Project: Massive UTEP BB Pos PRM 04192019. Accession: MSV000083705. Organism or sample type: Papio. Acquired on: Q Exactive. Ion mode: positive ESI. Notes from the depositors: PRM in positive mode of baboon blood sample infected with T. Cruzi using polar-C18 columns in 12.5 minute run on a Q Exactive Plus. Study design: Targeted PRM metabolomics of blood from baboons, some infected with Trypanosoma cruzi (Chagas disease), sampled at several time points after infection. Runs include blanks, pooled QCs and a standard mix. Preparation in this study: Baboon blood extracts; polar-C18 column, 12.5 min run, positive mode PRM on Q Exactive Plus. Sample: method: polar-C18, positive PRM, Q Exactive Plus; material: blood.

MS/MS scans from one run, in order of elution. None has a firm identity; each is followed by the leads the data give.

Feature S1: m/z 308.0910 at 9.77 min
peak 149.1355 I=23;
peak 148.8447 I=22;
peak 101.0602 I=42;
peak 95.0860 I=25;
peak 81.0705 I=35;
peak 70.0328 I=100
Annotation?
Small ions: 95.0860 C7H11+, 81.0705 C6H9+.

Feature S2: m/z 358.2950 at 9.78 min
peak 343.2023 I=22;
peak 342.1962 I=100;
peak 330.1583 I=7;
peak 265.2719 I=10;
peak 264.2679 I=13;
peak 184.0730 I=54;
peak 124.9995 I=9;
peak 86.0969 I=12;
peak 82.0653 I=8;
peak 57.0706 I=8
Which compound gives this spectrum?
Small ions: 86.0969 C5H12N+, 82.0653 C5H8N+, 57.0706 C4H9+.

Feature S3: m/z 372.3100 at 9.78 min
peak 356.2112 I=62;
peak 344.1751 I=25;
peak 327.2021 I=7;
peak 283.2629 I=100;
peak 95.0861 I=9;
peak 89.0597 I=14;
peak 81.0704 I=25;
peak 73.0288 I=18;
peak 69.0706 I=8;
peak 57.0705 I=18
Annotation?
Tentative composition C21H42NO4+. Estimated probability 0.63.
Peak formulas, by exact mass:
57.0705 = C4H9+
69.0706 = C5H9+
73.0288 = C3H5O2+
81.0704 = C6H9+
95.0861 = C7H11+
283.2629 = C18H35O2+ (loss of C3H7NO2)

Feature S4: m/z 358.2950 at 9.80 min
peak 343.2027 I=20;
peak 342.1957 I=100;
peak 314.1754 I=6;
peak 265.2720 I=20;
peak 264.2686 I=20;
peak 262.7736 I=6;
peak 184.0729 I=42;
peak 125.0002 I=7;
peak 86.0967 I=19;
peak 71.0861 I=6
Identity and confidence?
Small ions: 86.0967 C5H12N+, 71.0861 C5H11+.

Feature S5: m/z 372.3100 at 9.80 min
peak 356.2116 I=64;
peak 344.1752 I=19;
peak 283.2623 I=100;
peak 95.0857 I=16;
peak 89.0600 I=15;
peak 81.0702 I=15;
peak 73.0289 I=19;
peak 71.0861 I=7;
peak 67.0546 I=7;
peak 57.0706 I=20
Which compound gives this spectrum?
Tentative composition C21H42NO4+. This scan alone may not settle the call. Estimated probability 0.69.
Peak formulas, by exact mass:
57.0706 = C4H9+
67.0546 = C5H7+
71.0861 = C5H11+
73.0289 = C3H5O2+
81.0702 = C6H9+
95.0857 = C7H11+
283.2623 = C18H35O2+ (loss of C3H7NO2)

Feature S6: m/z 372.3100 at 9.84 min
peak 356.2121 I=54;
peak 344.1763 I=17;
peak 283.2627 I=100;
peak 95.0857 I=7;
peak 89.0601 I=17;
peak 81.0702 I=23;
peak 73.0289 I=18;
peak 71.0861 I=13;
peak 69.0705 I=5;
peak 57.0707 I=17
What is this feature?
Tentative composition C21H42NO4+. Estimated probability 0.63.
Peak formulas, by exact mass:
57.0707 = C4H9+
69.0705 = C5H9+
71.0861 = C5H11+
73.0289 = C3H5O2+
81.0702 = C6H9+
95.0857 = C7H11+
283.2627 = C18H35O2+ (loss of C3H7NO2)

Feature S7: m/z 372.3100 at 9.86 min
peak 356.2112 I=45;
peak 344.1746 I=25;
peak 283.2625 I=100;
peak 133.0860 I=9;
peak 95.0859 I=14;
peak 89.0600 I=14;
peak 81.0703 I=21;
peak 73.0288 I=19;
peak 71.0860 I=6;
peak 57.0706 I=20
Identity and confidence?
Tentative composition C21H42NO4+. Estimated probability 0.63.
Peak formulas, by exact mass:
57.0706 = C4H9+
71.0860 = C5H11+
73.0288 = C3H5O2+
81.0703 = C6H9+
95.0859 = C7H11+
283.2625 = C18H35O2+ (loss of C3H7NO2)

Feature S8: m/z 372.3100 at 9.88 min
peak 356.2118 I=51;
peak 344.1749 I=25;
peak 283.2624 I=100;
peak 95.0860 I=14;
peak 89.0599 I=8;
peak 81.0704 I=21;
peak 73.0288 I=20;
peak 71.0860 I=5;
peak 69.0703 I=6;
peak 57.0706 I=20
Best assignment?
Tentative composition C21H42NO4+. Estimated probability 0.63.
Peak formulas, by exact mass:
57.0706 = C4H9+
69.0703 = C5H9+
71.0860 = C5H11+
73.0288 = C3H5O2+
81.0704 = C6H9+
95.0860 = C7H11+
283.2624 = C18H35O2+ (loss of C3H7NO2)

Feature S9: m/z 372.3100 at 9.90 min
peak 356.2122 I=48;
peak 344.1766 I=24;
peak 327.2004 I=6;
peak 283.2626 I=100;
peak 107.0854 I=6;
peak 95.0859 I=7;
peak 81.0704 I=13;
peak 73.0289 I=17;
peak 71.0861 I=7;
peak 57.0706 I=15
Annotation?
Tentative composition C21H42NO4+. Estimated probability 0.63.
Peak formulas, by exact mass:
57.0706 = C4H9+
71.0861 = C5H11+
73.0289 = C3H5O2+
81.0704 = C6H9+
95.0859 = C7H11+
107.0854 = C8H11+
283.2626 = C18H35O2+ (loss of C3H7NO2)

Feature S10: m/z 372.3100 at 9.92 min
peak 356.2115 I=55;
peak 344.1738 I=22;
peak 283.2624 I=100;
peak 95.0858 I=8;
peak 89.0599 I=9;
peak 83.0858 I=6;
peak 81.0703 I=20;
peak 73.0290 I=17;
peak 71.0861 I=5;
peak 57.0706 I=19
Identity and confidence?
Tentative composition C21H42NO4+. Estimated probability 0.63.
Peak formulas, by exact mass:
57.0706 = C4H9+
71.0861 = C5H11+
73.0290 = C3H5O2+
81.0703 = C6H9+
83.0858 = C6H11+
95.0858 = C7H11+
283.2624 = C18H35O2+ (loss of C3H7NO2)

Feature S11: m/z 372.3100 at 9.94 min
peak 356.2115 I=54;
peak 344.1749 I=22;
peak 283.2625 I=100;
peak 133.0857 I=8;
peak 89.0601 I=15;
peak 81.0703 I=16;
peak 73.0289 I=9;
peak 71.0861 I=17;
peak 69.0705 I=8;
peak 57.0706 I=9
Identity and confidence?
Tentative composition C21H42NO4+. This spectrum alone may not be enough to confirm it. Estimated probability 0.69.
Peak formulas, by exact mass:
57.0706 = C4H9+
69.0705 = C5H9+
71.0861 = C5H11+
73.0289 = C3H5O2+
81.0703 = C6H9+
283.2625 = C18H35O2+ (loss of C3H7NO2)

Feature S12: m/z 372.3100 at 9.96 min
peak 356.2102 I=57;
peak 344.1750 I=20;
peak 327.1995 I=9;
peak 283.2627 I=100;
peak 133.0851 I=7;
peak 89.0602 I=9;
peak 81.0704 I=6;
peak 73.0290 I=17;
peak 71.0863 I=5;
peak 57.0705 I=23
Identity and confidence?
Tentative composition C21H42NO4+. This spectrum alone may not be enough to confirm it. Estimated probability 0.56.
Peak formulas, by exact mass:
57.0705 = C4H9+
71.0863 = C5H11+
73.0290 = C3H5O2+
81.0704 = C6H9+
283.2627 = C18H35O2+ (loss of C3H7NO2)

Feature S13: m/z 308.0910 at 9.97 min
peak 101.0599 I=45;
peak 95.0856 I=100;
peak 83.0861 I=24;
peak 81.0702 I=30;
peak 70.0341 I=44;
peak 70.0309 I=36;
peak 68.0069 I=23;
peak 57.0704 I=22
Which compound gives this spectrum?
Small ions: 95.0856 C7H11+, 83.0861 C6H11+, 81.0702 C6H9+, 57.0704 C4H9+.

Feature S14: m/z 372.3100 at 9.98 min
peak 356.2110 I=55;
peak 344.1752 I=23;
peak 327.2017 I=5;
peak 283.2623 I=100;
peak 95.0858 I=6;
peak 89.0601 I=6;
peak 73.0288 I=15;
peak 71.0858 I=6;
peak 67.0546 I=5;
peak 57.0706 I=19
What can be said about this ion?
Tentative composition C21H42NO4+. This spectrum alone may not be enough to confirm it. Estimated probability 0.70.
Peak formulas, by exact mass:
57.0706 = C4H9+
67.0546 = C5H7+
71.0858 = C5H11+
73.0288 = C3H5O2+
95.0858 = C7H11+
283.2623 = C18H35O2+ (loss of C3H7NO2)

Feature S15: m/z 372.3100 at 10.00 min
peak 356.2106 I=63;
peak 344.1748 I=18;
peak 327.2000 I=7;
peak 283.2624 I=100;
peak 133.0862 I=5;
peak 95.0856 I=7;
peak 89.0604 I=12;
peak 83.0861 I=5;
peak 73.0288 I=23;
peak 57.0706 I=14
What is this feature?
Tentative composition C21H42NO4+. This spectrum alone may not be enough to confirm it. Estimated probability 0.61.
Peak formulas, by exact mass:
57.0706 = C4H9+
73.0288 = C3H5O2+
83.0861 = C6H11+
95.0856 = C7H11+
283.2624 = C18H35O2+ (loss of C3H7NO2)
